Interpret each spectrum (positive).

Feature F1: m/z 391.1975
373.2268 → 21.7 | 372.2242 → 100.0 | 337.1872 → 20.2 C16H25N4O4+ (loss of C3H2O) | 275.1712 → 25.5 C11H23N4O4+ | 263.1383 → 14.3 C14H19N2O3+ | 258.1448 → 57.4 C11H20N3O4+ | 257.1604 → 35.7 C11H21N4O3+ | 244.1285 → 8.1 C10H18N3O4+ | 240.1343 → 11.5 C11H18N3O3+ | 239.1507 → 7.6 C11H19N4O2+ | 226.1180 → 56.2 C10H16N3O3+ | 198.1238 → 33.3 C9H16N3O2+ | 197.1281 → 13.0 C10H17N2O2+ | 185.1649 → 38.4 C10H21N2O+ | 169.1332 → 45.4 C9H17N2O+ | 147.1125 → 10.9 C6H15N2O2+ | 130.0855 → 7.8 C6H12NO2+ | 129.1017 → 20.9 C6H13N2O+ | 115.0862 → 20.3 C5H11N2O+ | 86.0965 → 23.0 C5H12N+ | 72.0809 → 11.9 C4H10N+ | 70.0656 → 19.4 C4H8N+
Annotation: C19H27N4O5+; most likely C19H26N4O5 as [M+H]+. No structure assigned. Class: Polypeptides. A better scan would help confirm this. Estimated probability 0.92. RT 193 s.
Candidates for C19H26N4O5 [M+H]+, with the chance of each: 20% CC(N)C(=O)NCC(=O)N1CCCC1C(=O)NC(Cc1ccccc1)C(=O)O (in silico) | 80% none of these

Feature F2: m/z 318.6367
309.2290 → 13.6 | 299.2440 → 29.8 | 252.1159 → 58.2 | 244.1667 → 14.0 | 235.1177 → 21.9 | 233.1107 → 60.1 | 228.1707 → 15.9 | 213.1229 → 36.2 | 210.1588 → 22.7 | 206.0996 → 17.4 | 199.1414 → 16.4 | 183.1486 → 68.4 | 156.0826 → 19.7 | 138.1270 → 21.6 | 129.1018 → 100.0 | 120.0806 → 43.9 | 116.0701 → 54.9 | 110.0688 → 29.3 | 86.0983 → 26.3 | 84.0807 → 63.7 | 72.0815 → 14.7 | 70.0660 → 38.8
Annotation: Fragments with one fitting formula: 116.0701 C5H10NO2+, 84.0807 C5H10N+. Formula: undetermined. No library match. RT 183 s.

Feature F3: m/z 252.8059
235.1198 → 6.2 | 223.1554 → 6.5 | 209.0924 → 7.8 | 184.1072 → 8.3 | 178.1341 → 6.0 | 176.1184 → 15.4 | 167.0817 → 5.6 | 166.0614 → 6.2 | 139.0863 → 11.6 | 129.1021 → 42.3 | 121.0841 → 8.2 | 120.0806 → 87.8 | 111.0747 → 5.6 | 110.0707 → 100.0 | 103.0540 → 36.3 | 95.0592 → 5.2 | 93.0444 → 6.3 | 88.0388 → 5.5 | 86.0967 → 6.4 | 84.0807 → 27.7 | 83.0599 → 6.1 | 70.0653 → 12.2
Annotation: Formula: undetermined. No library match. RT 193 s.

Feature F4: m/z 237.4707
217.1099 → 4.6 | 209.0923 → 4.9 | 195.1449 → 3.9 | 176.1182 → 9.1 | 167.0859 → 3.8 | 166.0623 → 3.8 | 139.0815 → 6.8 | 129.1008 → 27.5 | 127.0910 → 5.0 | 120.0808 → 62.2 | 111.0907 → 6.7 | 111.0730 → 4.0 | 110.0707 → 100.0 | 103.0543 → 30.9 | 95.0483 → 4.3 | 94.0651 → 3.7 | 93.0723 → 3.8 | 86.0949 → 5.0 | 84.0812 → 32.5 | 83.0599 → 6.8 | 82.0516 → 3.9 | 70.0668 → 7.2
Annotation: Formula: undetermined. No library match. RT 192 s.

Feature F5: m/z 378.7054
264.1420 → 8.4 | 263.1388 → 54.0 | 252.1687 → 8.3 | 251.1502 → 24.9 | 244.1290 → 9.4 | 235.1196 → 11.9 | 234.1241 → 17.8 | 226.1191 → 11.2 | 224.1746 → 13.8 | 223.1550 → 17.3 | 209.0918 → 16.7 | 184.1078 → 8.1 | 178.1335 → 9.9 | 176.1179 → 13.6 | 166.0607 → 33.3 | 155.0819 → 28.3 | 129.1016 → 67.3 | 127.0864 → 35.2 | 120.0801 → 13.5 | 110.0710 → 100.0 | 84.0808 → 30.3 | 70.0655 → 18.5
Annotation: Fragments with one fitting formula: 155.0819 C7H11N2O2+, 127.0864 C6H11N2O+, 120.0801 C8H10N+, 110.0710 C5H8N3+, 84.0808 C5H10N+, 70.0655 C4H8N+. Formula: undetermined. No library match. RT 192 s.

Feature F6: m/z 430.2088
430.2060 → 4.9 precursor | 413.1819 → 6.2 C21H25N4O5+ (loss of NH3) | 284.1321 → 5.1 | 256.1458 → 5.3 | 245.1318 → 10.3 | 244.1291 → 100.0 C10H18N3O4+ | 239.1160 → 9.9 | 227.1050 → 14.0 C13H13N3O+• | 186.1205 → 9.5 | 171.0619 → 7.0 | 170.0593 → 70.9 C11H8NO+ | 160.0951 → 10.3 | 159.0918 → 62.5 C10H11N2+ | 147.0753 → 47.4 C5H11N2O3+ | 141.1044 → 5.2 | 132.0824 → 7.8 | 130.0516 → 25.0 C8H6N2+• | 129.1027 → 8.2 C6H13N2O+ | 116.0698 → 7.3 C5H10NO2+ | 110.0714 → 4.4 C5H8N3+ | 86.0975 → 5.2 | 70.0651 → 8.2 C4H8N+
Annotation: [M+H]+ of C21H27N5O5; probably NC(=O)CCC(NC(=O)C1CCCN1C(=O)C(N)Cc1c[nH]c2ccccc12)C(=O)O or a near isomer. Class: Polypeptides. Estimated probability 0.70. RT 179 s.
Candidates for C21H27N5O5 [M+H]+, with the chance of each: 70% NC(=O)CCC(NC(=O)C1CCCN1C(=O)C(N)Cc1c[nH]c2ccccc12)C(=O)O | 30% none of these

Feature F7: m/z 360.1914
245.1284 → 6.3 C14H17N2O2+ | 217.1326 → 16.8 C13H17N2O+ | 214.1263 → 7.9 | 213.1229 → 100.0 C10H17N2O3+ | 121.0834 → 6.4 | 120.0802 → 68.2 C8H10N+ | 116.0701 → 22.9 C5H10NO2+ | 103.0541 → 2.7 | 98.0597 → 2.3 | 70.0653 → 19.7 C4H8N+
Annotation: [M+H]+ of C19H25N3O4; probably Phe-Pro-Pro, NC(Cc1ccccc1)C(=O)N1CCCC1C(=O)N1CCCC1C(=O)O or a near isomer. Class: Polypeptides. Estimated probability 0.73. RT 182 s.
Candidates for C19H25N3O4 [M+H]+, with the chance of each: 73% Phe-Pro-Pro, NC(Cc1ccccc1)C(=O)N1CCCC1C(=O)N1CCCC1C(=O)O | 27% none of these

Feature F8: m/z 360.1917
245.1272 → 5.7 C14H17N2O2+ | 217.1330 → 16.2 C13H17N2O+ | 214.1257 → 8.9 | 213.1231 → 100.0 C10H17N2O3+ | 129.1035 → 2.2 | 121.0839 → 5.7 | 120.0804 → 67.0 C8H10N+ | 116.0702 → 25.2 C5H10NO2+ | 103.0541 → 2.6 | 98.0584 → 2.7 | 70.0654 → 20.3 C4H8N+
Annotation: [M+H]+ of C19H25N3O4; probably Phe-Pro-Pro, NC(Cc1ccccc1)C(=O)N1CCCC1C(=O)N1CCCC1C(=O)O or a near isomer. Class: Polypeptides. Estimated probability 0.73. RT 184 s.
Candidates for C19H25N3O4 [M+H]+, with the chance of each: 73% Phe-Pro-Pro, NC(Cc1ccccc1)C(=O)N1CCCC1C(=O)N1CCCC1C(=O)O | 27% none of these

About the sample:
Source given for the study: food metagenome
Instrument: maXis
Sample: extract: ethanol-water; material: food; method: C18 reverse phase, positive ESI, maXis Impact HD
Title: GFOP - Food - Plate1-26;28
Accession: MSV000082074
